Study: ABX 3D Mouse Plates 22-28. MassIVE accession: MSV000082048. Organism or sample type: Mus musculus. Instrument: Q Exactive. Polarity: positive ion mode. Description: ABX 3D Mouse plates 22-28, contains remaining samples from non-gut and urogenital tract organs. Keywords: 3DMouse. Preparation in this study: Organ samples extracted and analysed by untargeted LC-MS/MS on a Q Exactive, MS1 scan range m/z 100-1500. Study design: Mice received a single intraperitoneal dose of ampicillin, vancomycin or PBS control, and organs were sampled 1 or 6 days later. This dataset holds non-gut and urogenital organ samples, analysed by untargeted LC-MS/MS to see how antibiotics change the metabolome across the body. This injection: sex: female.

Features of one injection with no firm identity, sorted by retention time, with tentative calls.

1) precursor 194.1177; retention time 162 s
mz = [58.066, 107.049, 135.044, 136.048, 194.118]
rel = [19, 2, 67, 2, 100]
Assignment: [M]+ of C11H16NO2; best candidate, uncertain: (4-carboxyphenyl)methyl-trimethylazanium, C[N+](C)(C)Cc1ccc(C(=O)O)cc1.
Chance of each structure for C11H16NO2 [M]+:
- (4-carboxyphenyl)methyl-trimethylazanium, C[N+](C)(C)Cc1ccc(C(=O)O)cc1, p=0.58
- (3-carboxyphenyl)methyl-trimethylazanium, C[N+](C)(C)Cc1cccc(C(=O)O)c1, p=0.06
- something else, p=0.36
Peak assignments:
- 58.066 C3H8N+ loss of C8H8O2
- 135.044 C8H7O2+ loss of C3H9N
- 194.118 C11H16NO2+ precursor

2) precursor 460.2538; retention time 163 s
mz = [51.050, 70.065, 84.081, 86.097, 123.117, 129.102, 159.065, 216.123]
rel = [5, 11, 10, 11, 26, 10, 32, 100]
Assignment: Ion formula probably C22H38NO9+. This scan alone may not settle the call.
Peak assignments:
- 70.065 C4H8N+
- 84.081 C5H10N+
- 86.097 C5H12N+
- 123.117 C9H15+
- 159.065 C7H11O4+
- 216.123 C10H18NO4+

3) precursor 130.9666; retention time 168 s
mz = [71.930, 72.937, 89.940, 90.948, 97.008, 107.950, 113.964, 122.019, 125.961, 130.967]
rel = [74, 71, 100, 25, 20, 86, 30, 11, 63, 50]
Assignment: Likely iron adduct ion: FeC2H5NO2+.

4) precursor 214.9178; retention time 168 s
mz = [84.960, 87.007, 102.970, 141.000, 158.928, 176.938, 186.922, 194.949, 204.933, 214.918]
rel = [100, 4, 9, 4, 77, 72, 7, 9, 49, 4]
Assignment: Likely inorganic or metal-containing ion.

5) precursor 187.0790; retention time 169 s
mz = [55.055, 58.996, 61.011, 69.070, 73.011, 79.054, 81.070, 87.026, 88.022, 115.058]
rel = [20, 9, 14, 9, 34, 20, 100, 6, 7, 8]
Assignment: Ion formula probably C9H15O2S+.
Peak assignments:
- 55.055 C4H7+ loss of C5H8O2S
- 58.996 C2H3S+ loss of C7H12O2
- 61.011 C2H5S+ loss of C7H10O2
- 69.070 C5H9+ loss of C4H6O2S
- 73.011 C3H5S+ loss of C6H10O2
- 79.054 C6H7+ loss of C3H8O2S
- 81.070 C6H9+ loss of C3H6O2S
- 87.026 C4H7S+ loss of C5H8O2
- 115.058 C6H11S+ loss of C3H4O2

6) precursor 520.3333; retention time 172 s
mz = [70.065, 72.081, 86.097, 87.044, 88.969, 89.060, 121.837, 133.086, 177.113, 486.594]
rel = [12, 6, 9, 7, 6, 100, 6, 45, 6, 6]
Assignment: [M+NH4]+ of C22H46O12, probably undecaethylene glycol, OCCOCCOCCOCCOCCOCCOCCOCCOCCOCCOCCO.
Chance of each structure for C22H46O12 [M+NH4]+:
- undecaethylene glycol, OCCOCCOCCOCCOCCOCCOCCOCCOCCOCCOCCO, p=0.76
- something else, p=0.24
Peak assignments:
- 87.044 C4H7O2+
- 89.060 C4H9O2+
- 133.086 C6H13O3+
- 177.113 C8H17O4+

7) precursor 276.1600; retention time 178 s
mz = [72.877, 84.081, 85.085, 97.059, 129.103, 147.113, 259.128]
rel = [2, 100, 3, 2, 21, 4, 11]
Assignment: By mass alone: 129.103 C6H13N2O+, 84.081 C5H10N+. Candidate ion formulas, none certain: C16H22NO3+, score 0.22. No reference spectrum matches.

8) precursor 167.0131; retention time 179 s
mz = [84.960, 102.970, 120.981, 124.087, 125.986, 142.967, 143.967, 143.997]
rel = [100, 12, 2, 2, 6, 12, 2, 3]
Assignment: Likely inorganic or metal-containing ion.

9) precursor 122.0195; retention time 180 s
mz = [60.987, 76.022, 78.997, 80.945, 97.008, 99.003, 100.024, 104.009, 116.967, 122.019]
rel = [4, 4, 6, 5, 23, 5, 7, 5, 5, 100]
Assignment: Neutral losses: H2O to 104.009. No formula scored well. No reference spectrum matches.

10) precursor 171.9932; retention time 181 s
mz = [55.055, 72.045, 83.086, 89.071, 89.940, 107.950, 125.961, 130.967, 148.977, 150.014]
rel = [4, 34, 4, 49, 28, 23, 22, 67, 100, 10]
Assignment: Likely inorganic or metal-containing ion.

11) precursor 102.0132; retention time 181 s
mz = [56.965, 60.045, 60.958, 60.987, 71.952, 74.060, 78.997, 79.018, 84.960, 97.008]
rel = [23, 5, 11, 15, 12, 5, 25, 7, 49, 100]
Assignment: Likely inorganic or metal-containing ion.

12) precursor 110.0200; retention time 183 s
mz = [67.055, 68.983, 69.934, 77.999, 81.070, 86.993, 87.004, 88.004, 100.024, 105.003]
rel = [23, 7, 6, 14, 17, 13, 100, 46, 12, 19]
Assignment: Likely magnesium adduct ion: MgC2H4N3O+. This scan alone may not settle the call.

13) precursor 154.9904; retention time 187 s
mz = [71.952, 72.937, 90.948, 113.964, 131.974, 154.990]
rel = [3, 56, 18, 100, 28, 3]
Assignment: Likely inorganic or metal-containing ion.

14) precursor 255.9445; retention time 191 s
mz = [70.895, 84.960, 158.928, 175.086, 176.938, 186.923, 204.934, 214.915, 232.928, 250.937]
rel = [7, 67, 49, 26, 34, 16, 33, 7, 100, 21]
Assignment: Likely inorganic or metal-containing ion.

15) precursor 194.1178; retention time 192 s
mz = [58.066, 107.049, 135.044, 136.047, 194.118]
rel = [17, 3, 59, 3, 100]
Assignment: [M]+ of C11H16NO2; best candidate, uncertain: (4-carboxyphenyl)methyl-trimethylazanium, C[N+](C)(C)Cc1ccc(C(=O)O)cc1.
Chance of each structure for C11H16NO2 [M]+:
- (4-carboxyphenyl)methyl-trimethylazanium, C[N+](C)(C)Cc1ccc(C(=O)O)cc1, p=0.58
- (3-carboxyphenyl)methyl-trimethylazanium, C[N+](C)(C)Cc1cccc(C(=O)O)c1, p=0.06
- something else, p=0.36
Peak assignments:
- 58.066 C3H8N+ loss of C8H8O2
- 107.049 C7H7O+ loss of C4H9NO
- 135.044 C8H7O2+ loss of C3H9N
- 194.118 C11H16NO2+ precursor

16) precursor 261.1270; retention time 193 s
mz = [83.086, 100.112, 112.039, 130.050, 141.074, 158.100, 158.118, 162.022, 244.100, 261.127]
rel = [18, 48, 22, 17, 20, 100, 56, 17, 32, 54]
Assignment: [M+H]+ of C11H20N2O3S; a weak lead is 2-[(2-pentyl-1,3-thiazolidine-4-carbonyl)amino]acetic acid, CCCCCC1NC(C(=O)NCC(=O)O)CS1 or something close to it. Likely class: Carboxylic acids and derivatives.
Chance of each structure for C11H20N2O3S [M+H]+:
- 2-[(2-pentyl-1,3-thiazolidine-4-carbonyl)amino]acetic acid, CCCCCC1NC(C(=O)NCC(=O)O)CS1, p=0.66
- something else, p=0.34
Peak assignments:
- 83.086 C6H11+ loss of C5H10N2O3S
- 100.112 C6H14N+ loss of C5H7NO3S
- 112.039 C5H6NO2+ loss of C6H15NOS
- 130.050 C5H8NO3+ loss of C6H13NS
- 141.074 C8H13S+ loss of C3H8N2O3
- 158.100 C8H16NS+ loss of C3H5NO3
- 158.118 C8H16NO2+ loss of C3H5NOS
- 162.022 C5H8NO3S+ loss of C6H13N
- 244.100 C11H18NO3S+ loss of NH3
- 261.127 C11H21N2O3S+ precursor

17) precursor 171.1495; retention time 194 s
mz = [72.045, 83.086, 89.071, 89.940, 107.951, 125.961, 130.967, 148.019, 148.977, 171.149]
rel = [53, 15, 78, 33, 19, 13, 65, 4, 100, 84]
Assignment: Ion formula probably C9H19N2O+. Much of the strong signal is not assigned to this ion.

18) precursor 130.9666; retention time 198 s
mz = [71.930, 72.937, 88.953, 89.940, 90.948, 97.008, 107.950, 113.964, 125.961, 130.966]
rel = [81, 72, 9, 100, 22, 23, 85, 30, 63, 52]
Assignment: Likely iron adduct ion: FeC2H5NO2+.

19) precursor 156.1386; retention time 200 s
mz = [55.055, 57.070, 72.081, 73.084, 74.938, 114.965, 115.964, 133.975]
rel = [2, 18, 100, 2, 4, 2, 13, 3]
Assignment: Ion C9H18NO+, likely [M+H]+ of C9H17NO; structure open.
Peak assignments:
- 57.070 C4H9+ loss of C5H9NO
- 72.081 C4H10N+ loss of C5H8O

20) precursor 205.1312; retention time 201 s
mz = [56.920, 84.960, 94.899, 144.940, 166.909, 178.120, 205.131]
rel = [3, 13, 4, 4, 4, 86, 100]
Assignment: Ion C10H18N2NaO+, likely [M+Na]+ of C10H18N2O; structure open. This scan alone may not settle the call.
Peak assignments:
- 178.120 C9H17NNaO+ loss of HCN
- 205.131 C10H18N2NaO+ precursor

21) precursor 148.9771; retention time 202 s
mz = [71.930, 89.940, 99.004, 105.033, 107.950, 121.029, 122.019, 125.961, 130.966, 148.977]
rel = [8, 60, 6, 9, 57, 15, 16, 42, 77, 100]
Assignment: Likely inorganic or metal-containing ion.

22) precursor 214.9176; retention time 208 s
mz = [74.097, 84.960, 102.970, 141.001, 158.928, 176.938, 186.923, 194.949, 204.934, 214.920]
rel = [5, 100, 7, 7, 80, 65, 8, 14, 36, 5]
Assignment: Likely inorganic or metal-containing ion.

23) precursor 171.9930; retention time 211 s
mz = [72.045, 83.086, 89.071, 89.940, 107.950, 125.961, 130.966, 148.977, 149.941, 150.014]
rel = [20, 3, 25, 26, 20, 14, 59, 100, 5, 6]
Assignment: Likely inorganic or metal-containing ion.

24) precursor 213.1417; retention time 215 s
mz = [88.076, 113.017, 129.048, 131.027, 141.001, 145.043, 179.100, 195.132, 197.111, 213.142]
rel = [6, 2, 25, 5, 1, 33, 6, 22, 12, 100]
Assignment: Neutral losses: H2O to 195.132. No formula scored well. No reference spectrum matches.

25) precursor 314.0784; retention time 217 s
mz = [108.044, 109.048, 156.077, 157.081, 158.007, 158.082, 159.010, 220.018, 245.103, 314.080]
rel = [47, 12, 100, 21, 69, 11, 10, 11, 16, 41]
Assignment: By mass alone: 158.082 C7H12NO3+, 156.077 C6H10N3O2+, 108.044 C6H6NO+. No formula scored well. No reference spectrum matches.

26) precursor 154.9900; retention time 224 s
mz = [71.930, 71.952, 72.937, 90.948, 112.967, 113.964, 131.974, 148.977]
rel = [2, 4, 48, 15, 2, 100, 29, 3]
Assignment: Likely inorganic or metal-containing ion.

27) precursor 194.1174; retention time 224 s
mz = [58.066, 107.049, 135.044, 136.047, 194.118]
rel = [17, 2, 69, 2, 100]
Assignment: [M]+ of C11H16NO2; best candidate, uncertain: (4-carboxyphenyl)methyl-trimethylazanium, C[N+](C)(C)Cc1ccc(C(=O)O)cc1.
Chance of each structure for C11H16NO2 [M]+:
- (4-carboxyphenyl)methyl-trimethylazanium, C[N+](C)(C)Cc1ccc(C(=O)O)cc1, p=0.58
- (3-carboxyphenyl)methyl-trimethylazanium, C[N+](C)(C)Cc1cccc(C(=O)O)c1, p=0.06
- something else, p=0.36
Peak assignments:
- 58.066 C3H8N+ loss of C8H8O2
- 135.044 C8H7O2+ loss of C3H9N
- 194.118 C11H16NO2+ precursor

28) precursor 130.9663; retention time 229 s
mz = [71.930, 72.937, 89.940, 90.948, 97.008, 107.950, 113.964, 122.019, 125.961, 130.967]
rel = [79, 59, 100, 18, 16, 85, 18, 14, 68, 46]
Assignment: Likely iron adduct ion: FeC2H5NO2+.

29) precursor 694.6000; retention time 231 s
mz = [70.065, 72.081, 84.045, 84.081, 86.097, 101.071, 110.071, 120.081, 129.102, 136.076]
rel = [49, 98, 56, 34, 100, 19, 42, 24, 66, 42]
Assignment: By mass alone: 136.076 C8H10NO+, 129.102 C6H13N2O+, 120.081 C8H10N+, 110.071 C5H8N3+, 101.071 C4H9N2O+, 86.097 C5H12N+, 84.081 C5H10N+, 84.045 C4H6NO+, 72.081 C4H10N+, 70.065 C4H8N+. No formula scored well. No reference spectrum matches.

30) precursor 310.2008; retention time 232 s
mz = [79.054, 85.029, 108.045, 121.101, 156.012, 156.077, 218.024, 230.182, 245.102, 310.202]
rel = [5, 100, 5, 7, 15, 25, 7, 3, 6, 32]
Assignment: Ion formula C17H28NO4+; adduct and structure open. This scan alone may not settle the call.
Peak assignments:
- 79.054 C6H7+
- 85.029 C4H5O2+
- 108.045 C6H6NO+
- 121.101 C9H13+ loss of C8H15NO4
- 310.202 C17H28NO4+ precursor
